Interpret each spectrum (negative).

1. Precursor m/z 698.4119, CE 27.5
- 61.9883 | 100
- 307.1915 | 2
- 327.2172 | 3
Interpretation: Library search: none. Ranked ion formulas (unconfirmed): C36H60NO12-, score 0.83.

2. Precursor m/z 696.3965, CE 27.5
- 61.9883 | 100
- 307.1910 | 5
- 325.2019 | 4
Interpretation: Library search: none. Ranked ion formulas (unconfirmed): C36H58NO12-, score 0.73. Under C36H58NO12-: main product ions: 325.2019 C18H29O5-, 307.1910 C18H27O4-.

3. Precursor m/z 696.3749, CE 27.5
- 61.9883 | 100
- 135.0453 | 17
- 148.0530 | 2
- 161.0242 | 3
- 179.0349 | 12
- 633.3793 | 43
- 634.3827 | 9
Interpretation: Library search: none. Ranked ion formulas (unconfirmed): C32H59NO13P-, score 0.22.

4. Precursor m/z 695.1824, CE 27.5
- 71.0138 | 9 = C3H3O2-
- 75.0087 | 21 = C2H3O3-
- 85.0295 | 15 = C4H5O2-
- 119.0503 | 60 = C8H7O-
- 129.0193 | 21 = C5H5O4-
- 163.0400 | 93 = C9H7O3-
- 177.0401 | 14 = C6H9O6-
- 191.0560 | 72 = C7H11O6-
- 195.0509 | 93 = C6H11O7-
- 341.0872 | 100
Interpretation: Likely formula C31H36O18 ([M-H]-, ion C31H35O18-). Estimated probability 0.91.

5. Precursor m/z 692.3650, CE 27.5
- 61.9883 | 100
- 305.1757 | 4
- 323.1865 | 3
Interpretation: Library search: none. Ranked ion formulas (unconfirmed): C36H54NO12-, score 0.72.

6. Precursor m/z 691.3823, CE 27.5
- 78.9590 | 45 = O3P-
- 83.0502 | 8 = C5H7O-
- 152.9958 | 60 = C3H6O5P-
- 209.1182 | 100 = C12H17O3-
- 227.1283 | 11
- 253.2171 | 23 = C16H29O2-
- 363.1205 | 9
- 455.1683 | 93 = C18H32O11P-
- 456.1723 | 9
- 691.3821 | 70 = C34H60O12P- precursor
Interpretation: Ion formula probably C34H60O12P-.

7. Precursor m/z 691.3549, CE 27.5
- 59.0138 | 8 = C2H3O2-
- 71.0138 | 12 = C3H3O2-
- 151.1128 | 18 = C10H15O-
- 169.1234 | 74 = C10H17O2-
- 209.1182 | 73 = C12H17O3-
- 213.1130 | 9 = C11H17O4-
- 227.1289 | 7 = C12H19O4-
- 253.0929 | 7 = C9H17O8-
- 659.3284 | 100 = C32H51O14-
- 660.3322 | 17
Interpretation: Tentatively the lipid MGDG 24:3;O5 (C33H56O15, [M-H]-). Estimated probability 0.56.

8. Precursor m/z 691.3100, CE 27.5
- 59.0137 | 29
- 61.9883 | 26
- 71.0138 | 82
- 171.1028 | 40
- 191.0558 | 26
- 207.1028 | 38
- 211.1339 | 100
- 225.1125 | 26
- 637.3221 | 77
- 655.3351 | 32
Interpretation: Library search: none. No confident formula. Precursor loses HCl to 655.3351. By mass alone: 171.1028 C9H15O3-, 71.0138 C3H3O2-, 59.0137 C2H3O2-.

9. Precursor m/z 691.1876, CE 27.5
- 85.0294 | 6 = C4H5O2-
- 93.0345 | 4 = C6H5O-
- 119.0502 | 18 = C8H7O-
- 163.0400 | 38 = C9H7O3-
- 173.0455 | 4
- 191.0560 | 100 = C7H11O6-
- 192.0595 | 3
- 337.0925 | 12 = C16H17O8-
- 353.0876 | 9 = C16H17O9-
- 691.1890 | 5 = C32H35O17- precursor
Interpretation: Likely formula C32H36O17 ([M-H]-, ion C32H35O17-). Likely class: Organooxygen compounds. Estimated probability 0.83.

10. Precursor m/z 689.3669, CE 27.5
- 78.9590 | 36 = O3P-
- 109.0659 | 32 = C7H9O-
- 152.9958 | 50 = C3H6O5P-
- 163.1128 | 15 = C11H15O-
- 207.1026 | 41 = C12H15O3-
- 225.1132 | 25 = C12H17O4-
- 253.2172 | 23 = C16H29O2-
- 453.1529 | 100 = C18H30O11P-
- 454.1572 | 9
- 689.3666 | 40 = C34H58O12P- precursor
Interpretation: Ion formula probably C34H58O12P-.

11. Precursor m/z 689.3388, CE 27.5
- 59.0138 | 8 = C2H3O2-
- 71.0138 | 44 = C3H3O2-
- 163.1130 | 7 = C11H15O-
- 171.1026 | 38 = C9H15O3-
- 201.1132 | 20 = C10H17O4-
- 207.1025 | 15 = C12H15O3-
- 209.1181 | 100 = C12H17O3-
- 225.1131 | 27 = C12H17O4-
- 227.1291 | 11 = C12H19O4-
- 253.0930 | 11 = C9H17O8-
Interpretation: Ion formula probably C33H53O15-. Estimated probability 0.81.

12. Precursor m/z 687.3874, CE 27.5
- 78.9591 | 37 = O3P-
- 152.9958 | 43 = C3H6O5P-
- 195.1394 | 12 = C12H19O2-
- 205.1229 | 10 = C13H17O2-
- 223.1339 | 61 = C13H19O3-
- 253.2170 | 29 = C16H29O2-
- 255.2323 | 10
- 451.1738 | 100 = C19H32O10P-
- 452.1784 | 10
- 687.3840 | 28 = C35H60O11P- precursor
Interpretation: Likely formula C35H61O11P ([M-H]-, ion C35H60O11P-). Likely class: Glycerophospholipids. Estimated probability 0.93.

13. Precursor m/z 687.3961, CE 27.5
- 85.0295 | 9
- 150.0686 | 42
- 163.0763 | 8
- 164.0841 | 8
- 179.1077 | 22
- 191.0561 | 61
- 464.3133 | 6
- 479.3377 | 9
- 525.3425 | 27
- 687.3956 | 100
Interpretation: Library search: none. No confident formula. Precursor loses C6H10O5 to 525.3425. By mass alone: 85.0295 C4H5O2-.

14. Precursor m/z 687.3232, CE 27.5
- 59.0137 | 5 = C2H3O2-
- 71.0138 | 5 = C3H3O2-
- 83.0502 | 5 = C5H7O-
- 161.0969 | 5 = C11H13O-
- 163.1130 | 5 = C11H15O-
- 179.1078 | 9 = C11H15O2-
- 197.1181 | 46 = C11H17O3-
- 209.1181 | 69 = C12H17O3-
- 227.1290 | 6 = C12H19O4-
- 687.3226 | 100 = C33H51O15- precursor
Interpretation: Likely formula C33H52O15 ([M-H]-, ion C33H51O15-). Estimated probability 0.86.

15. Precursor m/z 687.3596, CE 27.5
- 59.0138 | 15 = C2H3O2-
- 109.0659 | 35 = C7H9O-
- 163.1128 | 19 = C11H15O-
- 207.1025 | 85 = C12H15O3-
- 209.1180 | 20 = C12H17O3-
- 211.1338 | 100 = C12H19O3-
- 225.1132 | 42 = C12H17O4-
- 461.2032 | 15 = C21H33O11-
- 637.3224 | 30 = C33H49O12-
- 655.3325 | 36 = C33H51O13-
Interpretation: Likely formula C34H56O14 ([M-H]-, ion C34H55O14-). Estimated probability 0.84.

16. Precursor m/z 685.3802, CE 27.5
- 150.0686 | 36 = C9H10O2-•
- 163.0762 | 6 = C10H11O2-
- 164.0843 | 5 = C10H12O2-•
- 179.1078 | 19 = C11H15O2-
- 191.0566 | 3 = C7H11O6-
- 343.2126 | 4 = C18H31O6-
- 477.3212 | 7
- 523.3276 | 23 = C29H47O8-
- 524.3304 | 4
- 685.3797 | 100 = C35H57O13- precursor
Interpretation: Ion formula probably C35H57O13-. Estimated probability 0.81.

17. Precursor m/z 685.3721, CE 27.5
- 61.9883 | 2
- 197.0220 | 8 = C6H10ClO5-
- 487.3427 | 100 = C30H47O5-
- 488.3457 | 13
- 685.3737 | 18 = C36H58ClO10- precursor
Interpretation: [M+Cl]- of C36H58O10; probably CC1(C)CCC2(C(=O)OC3OC(CO)C(O)C(O)C3O)CCC3(C)C(=CCC4C5(C)CC(O)C(O)C(C)(C)C5CCC43C)C2C1O or a near isomer. Likely class: Prenol lipids. Estimated probability 0.76.
Structure candidates for C36H58O10 [M+Cl]-, most likely first: Rosamultin, CC1CCC2(C(=O)OC3OC(CO)C(O)C(O)C3O)CCC3(C)C(=CCC4C5(C)CC(O)C(O)C(C)(C)C5CCC43C)C2C1(C)O (0.28); Pedunculoside, CC1CCC2(C(=O)OC3OC(CO)C(O)C(O)C3O)CCC3(C)C(=CCC4C5(C)CCC(O)C(C)(CO)C5CCC43C)C2C1(C)O (0.14); CC1(C)CCC2(C(=O)OC3OC(CO)C(O)C(O)C3O)CCC3(C)C(=CCC4C5(C)CC(O)C(O)C(C)(C)C5CCC43C)C2C1O (0.04); CC1(C)CCC2(C(=O)OC3OC(CO)C(O)C(O)C3O)CCC3(C)C(=CCC4C5(C)CCC(O)C(C)(CO)C5CCC43C)C2C1O (0.03); something else (0.51)

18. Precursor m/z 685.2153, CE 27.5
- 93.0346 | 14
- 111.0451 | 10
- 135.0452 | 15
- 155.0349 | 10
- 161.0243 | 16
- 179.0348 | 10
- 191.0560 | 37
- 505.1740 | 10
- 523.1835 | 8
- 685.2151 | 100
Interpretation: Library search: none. No confident formula. By mass alone: 111.0451 C6H7O2-, 93.0346 C6H5O-. Often a marker: 93.0346 (phenolate); isomers are possible.

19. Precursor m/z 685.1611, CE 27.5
- 59.0138 | 10 = C2H3O2-
- 119.0501 | 10 = C8H7O-
- 125.0244 | 25 = C6H5O3-
- 151.0035 | 10
- 169.0142 | 50 = C7H5O5-
- 191.0561 | 100 = C7H11O6-
- 192.0599 | 11
- 211.0247 | 9 = C9H7O6-
- 331.0666 | 95 = C13H15O10-
- 353.0871 | 10
Interpretation: Likely formula C29H34O19 ([M-H]-, ion C29H33O19-). Estimated probability 0.78.

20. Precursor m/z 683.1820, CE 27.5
- 85.0293 | 5 = C4H5O2-
- 93.0346 | 15 = C6H5O-
- 135.0452 | 13 = C8H7O2-
- 161.0242 | 5 = C9H5O3-
- 179.0348 | 10 = C9H7O4-
- 191.0559 | 100 = C7H11O6-
- 317.0877 | 6 = C13H17O9-
- 353.0872 | 33 = C16H17O9-
- 395.0975 | 6
- 683.1826 | 7 = C30H35O18- precursor
Interpretation: Likely formula C30H36O18 ([M-H]-, ion C30H35O18-). Estimated probability 0.86.

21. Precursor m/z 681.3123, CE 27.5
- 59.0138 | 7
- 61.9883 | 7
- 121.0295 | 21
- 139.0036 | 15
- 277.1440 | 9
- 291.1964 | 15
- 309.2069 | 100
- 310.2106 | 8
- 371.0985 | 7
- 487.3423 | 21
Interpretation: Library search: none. No confident formula. By mass alone: 59.0138 C2H3O2-.

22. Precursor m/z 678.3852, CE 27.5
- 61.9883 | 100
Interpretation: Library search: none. Ranked ion formulas (unconfirmed): C36H56NO11-, score 0.68.

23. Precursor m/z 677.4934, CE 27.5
- 81.0346 | 7 = C5H5O-
- 83.0502 | 18 = C5H7O-
- 191.0560 | 2 = C7H11O6-
- 207.1498 | 2 = C12H19N2O-
- 224.1766 | 3 = C12H22N3O-
- 225.1607 | 12 = C12H21N2O2-
- 433.3163 | 1 = C19H41N6O5-
- 451.3287 | 6 = C24H43N4O4-
- 659.4834 | 1
- 677.4964 | 100 = C36H65N6O6- precursor
Interpretation: Ion formula probably C36H65N6O6-. Estimated probability 0.81.

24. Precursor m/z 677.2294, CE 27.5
- 59.0138 | 9 = C2H3O2-
- 85.0294 | 8 = C4H5O2-
- 89.0245 | 8 = C3H5O3-
- 93.0347 | 11 = C6H5O-
- 135.0455 | 8 = C8H7O2-
- 173.0454 | 17 = C7H9O5-
- 191.0561 | 100 = C7H11O6-
- 192.0592 | 14
- 323.1345 | 28 = C13H23O9-
- 353.0877 | 20 = C16H17O9-
Interpretation: Ion formula probably C29H41O18-. Estimated probability 0.68.

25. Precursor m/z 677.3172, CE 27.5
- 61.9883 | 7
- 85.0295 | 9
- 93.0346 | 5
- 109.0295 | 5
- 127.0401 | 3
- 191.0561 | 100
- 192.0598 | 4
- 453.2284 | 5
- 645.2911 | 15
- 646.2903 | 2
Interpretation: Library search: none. No confident formula. Precursor loses CH4O to 645.2911. By mass alone: 93.0346 C6H5O-, 85.0295 C4H5O2-.

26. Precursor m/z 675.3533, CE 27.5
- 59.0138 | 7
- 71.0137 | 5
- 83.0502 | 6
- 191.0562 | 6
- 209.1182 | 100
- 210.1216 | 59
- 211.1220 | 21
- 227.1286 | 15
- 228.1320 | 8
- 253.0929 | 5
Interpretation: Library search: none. No confident formula. By mass alone: 83.0502 C5H7O-, 59.0138 C2H3O2-.

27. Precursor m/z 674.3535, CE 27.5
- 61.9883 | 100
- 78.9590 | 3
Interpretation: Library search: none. Ranked ion formulas (unconfirmed): C29H57NO14P-, score 0.54.

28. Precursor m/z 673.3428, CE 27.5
- 71.0138 | 44 = C3H3O2-
- 78.9590 | 56
- 152.9958 | 26
- 199.1339 | 23 = C11H19O3-
- 207.1025 | 32 = C12H15O3-
- 209.1182 | 75 = C12H17O3-
- 211.1338 | 100 = C12H19O3-
- 225.1130 | 26 = C12H17O4-
- 227.1288 | 62 = C12H19O4-
- 673.3390 | 34 = C33H53O14- precursor
Interpretation: Tentatively the lipid MGDG 24:4;O4 (C33H54O14, [M-H]-). Estimated probability 0.51.

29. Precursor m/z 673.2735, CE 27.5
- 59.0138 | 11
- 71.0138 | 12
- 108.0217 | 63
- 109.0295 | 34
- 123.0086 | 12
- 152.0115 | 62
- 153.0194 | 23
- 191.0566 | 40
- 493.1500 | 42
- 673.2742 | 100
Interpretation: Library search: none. No confident formula. By mass alone: 109.0295 C6H5O2-, 71.0138 C3H3O2-, 59.0138 C2H3O2-.

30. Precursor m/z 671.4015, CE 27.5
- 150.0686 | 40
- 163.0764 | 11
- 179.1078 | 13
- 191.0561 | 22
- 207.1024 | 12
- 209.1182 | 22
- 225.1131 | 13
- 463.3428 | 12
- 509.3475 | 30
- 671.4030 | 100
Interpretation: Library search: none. Ranked ion formulas (unconfirmed): C35H59O12-, score 0.84. Under C35H59O12-: peaks explained: 509.3475 C29H49O7-, 463.3428 C28H47O5-, 225.1131 C12H17O4-, 209.1182 C12H17O3-, 207.1024 C12H15O3-, 191.0561 C7H11O6-, 179.1078 C11H15O2-, 163.0764 C10H11O2-.

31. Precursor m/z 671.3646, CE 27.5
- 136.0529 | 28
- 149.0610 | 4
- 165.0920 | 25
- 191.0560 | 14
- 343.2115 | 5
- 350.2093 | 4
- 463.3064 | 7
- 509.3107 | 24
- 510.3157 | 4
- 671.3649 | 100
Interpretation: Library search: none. No confident formula.

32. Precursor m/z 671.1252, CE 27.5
- 165.0191 | 32 = C8H5O4-
- 183.0451 | 30 = C12H7O2-
- 191.0562 | 84 = C7H11O6-
- 201.0557 | 31 = C12H9O3-
- 211.0401 | 42 = C13H7O3-
- 227.0350 | 59 = C13H7O4-
- 273.0402 | 43 = C14H9O6-
- 299.0196 | 69
- 473.0723 | 100 = C22H17O12-
- 639.0984 | 34 = C30H23O16-
Interpretation: Ion formula probably C31H27O17-. Estimated probability 0.84.

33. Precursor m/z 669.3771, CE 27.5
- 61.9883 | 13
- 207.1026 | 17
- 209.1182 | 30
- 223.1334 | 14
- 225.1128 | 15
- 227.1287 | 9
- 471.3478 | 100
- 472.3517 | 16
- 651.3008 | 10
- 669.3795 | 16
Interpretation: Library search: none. No confident formula.

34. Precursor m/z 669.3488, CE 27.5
- 83.0502 | 6 = C5H7O-
- 195.1389 | 10 = C12H19O2-
- 205.1232 | 10 = C13H17O2-
- 209.1181 | 97 = C12H17O3-
- 210.1214 | 5
- 223.1337 | 100 = C13H19O3-
- 224.1372 | 7
- 227.1287 | 15 = C12H19O4-
- 253.0927 | 11 = C9H17O8-
- 459.2226 | 9
Interpretation: Ion formula probably C34H53O13-. Estimated probability 0.56.

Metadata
Species named by the depositors: Nyssa sinensis
Acquired on: Q Exactive
Data set: Reference metabolome of Nyssa sinensis, several tissues, redundant spectra removed
